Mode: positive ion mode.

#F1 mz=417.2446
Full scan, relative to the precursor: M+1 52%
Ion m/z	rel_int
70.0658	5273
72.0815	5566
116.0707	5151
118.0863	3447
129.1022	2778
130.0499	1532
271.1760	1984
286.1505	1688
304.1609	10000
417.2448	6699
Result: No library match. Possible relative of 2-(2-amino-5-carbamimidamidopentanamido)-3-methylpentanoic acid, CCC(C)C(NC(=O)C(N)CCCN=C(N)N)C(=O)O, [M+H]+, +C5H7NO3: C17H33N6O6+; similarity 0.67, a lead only. No formula scored well. Small ions: 130.0499 C5H8NO3+, 118.0863 C5H12NO2+, 116.0707 C5H10NO2+, 72.0815 C4H10N+, 70.0658 C4H8N+. Possible markers: 70.0658 (proline immonium). RT = 7.0 min Collision energy 30.

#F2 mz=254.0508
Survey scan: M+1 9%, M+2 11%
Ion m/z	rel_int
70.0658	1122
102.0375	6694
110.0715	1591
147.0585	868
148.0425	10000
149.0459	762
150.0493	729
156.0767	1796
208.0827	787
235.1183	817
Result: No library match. Candidate ion formulas, none certain: C8H16NO4S2+ (score 0.10, explains 58%). Small ions: 70.0658 C4H8N+. RT = 7.0 min Collision energy 30.

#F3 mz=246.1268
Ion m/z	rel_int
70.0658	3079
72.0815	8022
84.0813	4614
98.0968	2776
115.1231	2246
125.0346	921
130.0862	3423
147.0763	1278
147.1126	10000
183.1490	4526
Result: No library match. No formula scored well. Small ions: 147.1126 C6H15N2O2+, 115.1231 C6H15N2+, 98.0968 C6H12N+, 84.0813 C5H10N+, 72.0815 C4H10N+, 70.0658 C4H8N+. Possible markers: 84.0813 (lysine or pipecolate immonium), 70.0658 (proline immonium). The spectrum may be mixed. RT = 7.0 min Collision energy 30.

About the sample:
Sample origin: Mus musculus gut microbiota
Mass spectrometer: Thermo Q Exactive Orbitrap
Treatment: 13C-cellulose
Material: culture medium of fecal microbiota
Method: HILIC positive mode
Time: 24 h
Dose: 4 g/L
Sample metadata: matrix: Media
Title: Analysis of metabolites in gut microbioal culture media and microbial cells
